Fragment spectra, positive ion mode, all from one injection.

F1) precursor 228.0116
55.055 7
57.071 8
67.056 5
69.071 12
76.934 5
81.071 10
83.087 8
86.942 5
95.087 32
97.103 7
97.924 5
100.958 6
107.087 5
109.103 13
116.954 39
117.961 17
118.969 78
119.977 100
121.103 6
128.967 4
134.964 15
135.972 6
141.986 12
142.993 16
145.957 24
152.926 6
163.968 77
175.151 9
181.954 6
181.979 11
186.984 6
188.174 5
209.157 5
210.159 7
Likely inorganic or metal-containing ion. RT 7.1 min.

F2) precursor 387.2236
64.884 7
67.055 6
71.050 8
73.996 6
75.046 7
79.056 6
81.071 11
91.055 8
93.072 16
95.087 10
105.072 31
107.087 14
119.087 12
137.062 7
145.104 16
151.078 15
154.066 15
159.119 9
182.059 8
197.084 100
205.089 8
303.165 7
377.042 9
Fragments with one fitting formula: 71.050 C4H7O+, 67.055 C5H7+. RT 7.6 min.

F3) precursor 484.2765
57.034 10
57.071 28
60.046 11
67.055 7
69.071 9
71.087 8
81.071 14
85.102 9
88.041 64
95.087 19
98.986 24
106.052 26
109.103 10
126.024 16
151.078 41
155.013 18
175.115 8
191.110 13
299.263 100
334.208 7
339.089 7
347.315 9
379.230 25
Fragments with one fitting formula: 71.087 C5H11+, 67.055 C5H7+, 57.034 C3H5O+. RT 7.6 min.

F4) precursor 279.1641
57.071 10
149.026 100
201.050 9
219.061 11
Candidate ion formulas, none certain: C13H27O4S+ (45% of fragment height). RT 7.8 min.

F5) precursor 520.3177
86.096 25 C5H12N+
104.107 100 C5H14NO+
363.175 5
461.242 28 C21H43KO6P+ loss of C3H9N
520.317 26 C24H52KNO6P+ precursor
Likely the lipid LPC O-16:0 (C24H52NO6P, [M+K]+). This ion alone may not settle the call. RT 7.9 min.

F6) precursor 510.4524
57.070 5 C4H9+
69.070 6 C5H9+
81.070 7 C6H9+
95.086 4 C7H11+
115.838 5
149.096 100 C10H13O+
149.896 5
151.076 8 C9H11O2+
275.984 5
339.287 8
373.310 15
429.374 10 C29H49O2+ loss of C2H11NO2
Ion formula probably C31H60NO4+. RT 8.4 min.

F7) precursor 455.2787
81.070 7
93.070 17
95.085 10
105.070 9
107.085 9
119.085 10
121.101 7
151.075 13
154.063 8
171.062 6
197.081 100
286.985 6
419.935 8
Candidate ion formulas, none certain: C28H39O5+ (83% of fragment height). Assuming C28H39O5+: main product ions: 197.081 C10H13O4+, 151.075 C9H11O2+, 121.101 C9H13+, 119.085 C9H11+, 107.085 C8H11+, 105.070 C8H9+, 95.085 C7H11+, 93.070 C7H9+, 81.070 C6H9+. RT 8.5 min.

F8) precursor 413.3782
55.055 9 C4H7+
69.070 21 C5H9+
76.073 5
81.070 7 C6H9+
95.086 10 C7H11+
121.102 9 C9H13+
149.096 100 C10H13O+
283.946 6
312.738 6
330.147 6
395.332 11
Ion formula probably C29H49O+. Likely class: Prenol lipids. RT 9.0 min.
Ranked candidates for C29H48O [M+H]+: 2,5,7,8-tetramethyl-2-(4,8,12-trimethyltridecyl)chromene, Cc1cc(C)c2c(c1C)OC(C)(CCCC(C)CCCC(C)CCCC(C)C)C=C2 (in silico): 10%; C=Cc1cc(C)c2c(c1)CCC(C)(CCCC(C)CCCC(C)CCCC(C)C)O2: 3%; Cc1c(C)c(C)c2c(c1C)CC=C(CCCC(C)CCCC(C)CCCC(C)C)O2: 3%; none of these: 84%

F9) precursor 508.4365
55.055 7 C4H7+
57.070 14 C4H9+
57.895 4
69.070 13 C5H9+
71.086 17 C5H11+
75.908 4
81.070 9 C6H9+
83.086 9 C6H11+
85.101 7 C6H13+
95.086 6 C7H11+
97.101 5 C7H13+
109.065 6 C7H9O+
109.102 6 C8H13+
123.080 7 C8H11O+
125.060 11 C7H9O2+
127.075 24 C7H11O2+
139.076 50 C8H11O2+
151.076 5 C9H11O2+
167.074 6
214.768 6
347.331 6 C24H43O+
445.370 23 C29H49O3+ loss of C2H9NO
447.079 5
463.378 100 C29H51O4+ loss of C2H7N
Ion C31H58NO4+, likely [M+NH4]+ of C31H54O4; structure open. RT 9.9 min.

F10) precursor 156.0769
58.065 13 C3H8N+ loss of C3H2N2O2
69.045 20 C3H5N2+ loss of C3H5NO2
70.065 5 C4H8N+ loss of C2H2N2O2
98.096 19
110.071 100 C5H8N3+ loss of CH2O2
139.123 5
[M+H]+ of C6H9N3O2; best candidate, uncertain: histidine, NC(Cc1c[nH]cn1)C(=O)O. RT 9.9 min.
Ranked candidates for C6H9N3O2 [M+H]+: histidine, NC(Cc1c[nH]cn1)C(=O)O: 59%; none of these: 41%

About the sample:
Source: Mus musculus
Acquired on: Q Exactive
Project: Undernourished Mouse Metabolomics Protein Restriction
